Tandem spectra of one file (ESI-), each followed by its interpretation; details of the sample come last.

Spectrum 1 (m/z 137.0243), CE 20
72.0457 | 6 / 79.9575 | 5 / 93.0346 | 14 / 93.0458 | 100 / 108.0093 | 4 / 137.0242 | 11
Ion C7H5O3-, likely [M-H]- of C7H6O3; structure open. Observed at 193 s.

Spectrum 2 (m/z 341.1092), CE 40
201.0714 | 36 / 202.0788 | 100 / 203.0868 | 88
Tentative formulas, best first: C24H18Cl- (67% of fragment height); C15H22N2O3PS- (67% of fragment height). The first would be C24H19Cl as [M-H]-. The spectrum may be mixed. Observed at 193 s.

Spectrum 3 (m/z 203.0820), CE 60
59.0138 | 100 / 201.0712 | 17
Tentative formulas, best first: C11H11N2O2- (50% of fragment height). By mass alone: 59.0138 C2H3O2-. The spectrum may be mixed. Observed at 193 s.

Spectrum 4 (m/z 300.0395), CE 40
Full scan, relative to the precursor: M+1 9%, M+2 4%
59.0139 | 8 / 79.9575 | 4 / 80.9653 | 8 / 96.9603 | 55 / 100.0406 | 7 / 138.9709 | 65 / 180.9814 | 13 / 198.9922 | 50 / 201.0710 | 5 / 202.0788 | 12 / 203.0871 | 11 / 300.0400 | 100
Likely N-Acetylglucosamine 6-sulfate, CC(=O)NC1C(O)OC(COS(=O)(=O)O)C(O)C1O (C8H15NO9S, [M-H]-). Class: Organooxygen compounds. (p = 0.70). Observed at 181 s.
Structure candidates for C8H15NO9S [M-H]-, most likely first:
  N-Acetylglucosamine 6-sulfate, CC(=O)NC1C(O)OC(COS(=O)(=O)O)C(O)C1O, p=0.70
  N-Acetylgalactosamine 6-sulfate, CC(=O)NC(C=O)C(O)C(O)C(O)COS(=O)(=O)O, p=0.03
  none of these, p=0.27
Fragment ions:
  59.0139 C2H3O2- acetate or sugar cross-ring ion
  80.9653 HO3S-
  96.9603 HO4S- hydrogen sulfate
  100.0406 C4H6NO2- (loss of C4H8O7S)
  138.9709 C2H3O5S- (loss of C6H11NO4)
  180.9814 C4H5O6S- (loss of C4H9NO3)
  198.9922 C4H7O7S- (loss of C4H7NO2)
  300.0400 C8H14NO9S- (precursor)

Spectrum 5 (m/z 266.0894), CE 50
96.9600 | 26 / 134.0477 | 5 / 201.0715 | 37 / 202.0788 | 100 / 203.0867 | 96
Ion formula probably C10H12N5O4-. Some main peaks are unassigned, so the spectrum may be mixed. Observed at 186 s.

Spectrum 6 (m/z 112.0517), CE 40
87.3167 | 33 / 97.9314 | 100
Ion formula probably C4H6N3O-. Possibly formed in the source. Some main peaks are unassigned, so the spectrum may be mixed. Observed at 190 s.

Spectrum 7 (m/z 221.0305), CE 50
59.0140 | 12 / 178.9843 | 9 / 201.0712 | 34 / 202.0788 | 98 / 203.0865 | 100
Ion formula probably C7H9O8-. This ion alone may not settle the call. Some main peaks are unassigned, so the spectrum may be mixed. The spectrum may be mixed. Observed at 186 s.

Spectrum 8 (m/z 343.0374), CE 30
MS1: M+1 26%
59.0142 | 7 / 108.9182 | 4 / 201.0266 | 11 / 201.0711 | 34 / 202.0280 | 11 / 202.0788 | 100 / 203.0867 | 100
Tentative formulas, best first: C17H12O6P- (69% of fragment height). The first would be C17H13O6P as [M-H]-. By mass alone: 59.0142 C2H3O2-. Observed at 180 s.

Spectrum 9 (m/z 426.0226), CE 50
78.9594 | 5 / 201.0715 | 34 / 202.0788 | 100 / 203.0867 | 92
Tentative formulas, best first: C17H18BrClN3O3- (79% of fragment height). Observed at 186 s.

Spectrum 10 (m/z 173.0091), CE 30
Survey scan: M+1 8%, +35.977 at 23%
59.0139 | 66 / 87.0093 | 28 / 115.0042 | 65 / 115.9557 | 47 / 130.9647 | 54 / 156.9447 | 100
Ion C6H5O6-, likely [M-H]- of C6H6O6; structure open. Some main peaks are unassigned, so the spectrum may be mixed. Observed at 197 s.

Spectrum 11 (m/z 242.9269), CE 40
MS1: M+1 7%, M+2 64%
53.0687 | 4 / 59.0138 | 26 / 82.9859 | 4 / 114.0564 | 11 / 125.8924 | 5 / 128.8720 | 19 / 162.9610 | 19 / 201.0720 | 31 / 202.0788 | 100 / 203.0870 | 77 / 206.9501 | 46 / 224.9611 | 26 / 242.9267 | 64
Losses from the precursor: HCl to 206.9501, HPO3 to 162.9610. Observed at 197 s.

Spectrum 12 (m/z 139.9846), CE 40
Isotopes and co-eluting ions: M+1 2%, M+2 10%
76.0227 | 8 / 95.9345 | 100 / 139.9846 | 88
[M-H]- of C2H7NO2S2; best candidate, uncertain: [hydroxysulfonothioyl(methyl)amino]methane, CN(C)S(=O)(O)=S. (p = 0.51). Observed at 180 s.
Structure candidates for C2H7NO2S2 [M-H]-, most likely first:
  [hydroxysulfonothioyl(methyl)amino]methane, CN(C)S(=O)(O)=S, p=0.51
  Thiotaurine, NCCS(=O)(O)=S, p=0.12
  (hydroxysulfonothioylamino)ethane, CCNS(=O)(O)=S, p=0.04
  none of these, p=0.33
Fragment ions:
  76.0227 C2H6NS- (loss of O2S)
  139.9846 C2H6NO2S2- (precursor)

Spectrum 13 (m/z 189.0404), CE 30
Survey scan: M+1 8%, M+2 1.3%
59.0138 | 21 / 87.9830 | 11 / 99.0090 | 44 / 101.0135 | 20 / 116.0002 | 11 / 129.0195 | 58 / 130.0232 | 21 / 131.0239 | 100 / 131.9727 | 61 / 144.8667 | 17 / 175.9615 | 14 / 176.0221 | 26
Ion formula probably C7H9O6-. Some main peaks are unassigned, so the spectrum may be mixed. Observed at 195 s.

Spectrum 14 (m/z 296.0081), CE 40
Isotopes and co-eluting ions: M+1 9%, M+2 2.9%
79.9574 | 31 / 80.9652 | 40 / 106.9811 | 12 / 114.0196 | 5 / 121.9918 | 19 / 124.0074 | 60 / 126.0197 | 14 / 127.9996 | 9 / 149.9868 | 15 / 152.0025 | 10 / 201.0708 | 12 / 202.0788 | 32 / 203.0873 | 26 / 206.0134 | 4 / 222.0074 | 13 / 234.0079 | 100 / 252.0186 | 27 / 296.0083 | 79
Ion C8H10NO9S-, likely [M-H]- of C8H11NO9S; structure open. (p = 0.87). Observed at 188 s.
Fragment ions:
  80.9652 HO3S-
  106.9811 C2H3O3S- (loss of C6H7NO6)
  114.0196 C4H4NO3- (loss of C4H6O6S)
  121.9918 C2H4NO3S- (loss of C6H6O6)
  124.0074 C2H6NO3S- (loss of C6H4O6)
  126.0197 C5H4NO3- (loss of C3H6O6S)
  127.9996 C4H2NO4- (loss of C4H8O5S)
  149.9868 C3H4NO4S- (loss of C5H6O5)
  152.0025 C3H6NO4S- (loss of C5H4O5)
  206.0134 C6H8NO5S- (loss of C2H2O4)
  222.0074 C6H8NO6S- (loss of C2H2O3)
  234.0079 C7H8NO6S- (loss of CH2O3)
  252.0186 C7H10NO7S- (loss of CO2)
  296.0083 C8H10NO9S- (precursor)

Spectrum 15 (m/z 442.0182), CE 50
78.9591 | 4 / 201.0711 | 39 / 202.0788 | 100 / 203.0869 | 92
Probably not a sample metabolite as such: copper adduct ion, CuC14H19O12-. (p = 0.54) The spectrum may be mixed. Observed at 194 s.

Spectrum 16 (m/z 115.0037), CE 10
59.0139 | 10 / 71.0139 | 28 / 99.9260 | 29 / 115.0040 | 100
Ion C4H3O4-, likely [M-H]- of C4H4O4; structure open. (p = 0.95) The spectrum may be mixed. Observed at 194 s.
Structure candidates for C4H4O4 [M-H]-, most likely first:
  Fumaric acid, O=C(O)C=CC(=O)O, p=0.17
  4-hydroxy-5-methyl-1,3-dioxol-2-one, Cc1oc(=O)oc1O, p=0.05
  3-hydroxy-4-oxobut-2-enoic acid, O=CC(O)=CC(=O)O, p=0.04
  none of these, p=0.74
Fragment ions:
  59.0139 C2H3O2- (loss of C2O2)
  71.0139 C3H3O2- (loss of CO2)
  115.0040 C4H3O4- (precursor)

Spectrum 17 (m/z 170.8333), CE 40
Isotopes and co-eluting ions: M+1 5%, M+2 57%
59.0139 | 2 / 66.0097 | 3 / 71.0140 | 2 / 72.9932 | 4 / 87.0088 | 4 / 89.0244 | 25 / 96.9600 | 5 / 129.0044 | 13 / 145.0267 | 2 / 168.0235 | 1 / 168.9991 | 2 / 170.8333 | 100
Unknown. Observed at 179 s.

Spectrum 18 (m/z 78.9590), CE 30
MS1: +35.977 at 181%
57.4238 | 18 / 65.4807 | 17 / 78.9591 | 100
The ion is O3P-. Possibly formed in the source. Observed at 185 s.

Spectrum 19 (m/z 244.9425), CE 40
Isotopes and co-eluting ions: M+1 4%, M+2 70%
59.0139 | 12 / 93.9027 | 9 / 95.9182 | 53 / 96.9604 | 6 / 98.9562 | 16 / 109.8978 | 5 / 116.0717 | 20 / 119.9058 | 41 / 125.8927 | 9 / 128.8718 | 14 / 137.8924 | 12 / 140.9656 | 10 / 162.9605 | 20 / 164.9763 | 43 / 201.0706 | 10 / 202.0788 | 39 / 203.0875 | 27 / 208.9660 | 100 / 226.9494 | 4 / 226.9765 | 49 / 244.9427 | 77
Losses from the precursor: HCl to 208.9660, HPO3 to 164.9763. Observed at 182 s.

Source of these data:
Mass spectrometer: Thermo Orbitrap Exploris 120
Preparation in this study: Colon (25 mg) homogenised in cold 80% methanol, dried, reconstituted; HILIC ( Premier ZHILIC) on Orbitrap Exploris 120, negative ESI, m/z 70-1050, pooled QC runs.
Sample: run type: pooled QC; chromatography: HILIC; Premier ZHILIC column (2.1 × 100 mm, 1.7 μm); material: Colon
Title: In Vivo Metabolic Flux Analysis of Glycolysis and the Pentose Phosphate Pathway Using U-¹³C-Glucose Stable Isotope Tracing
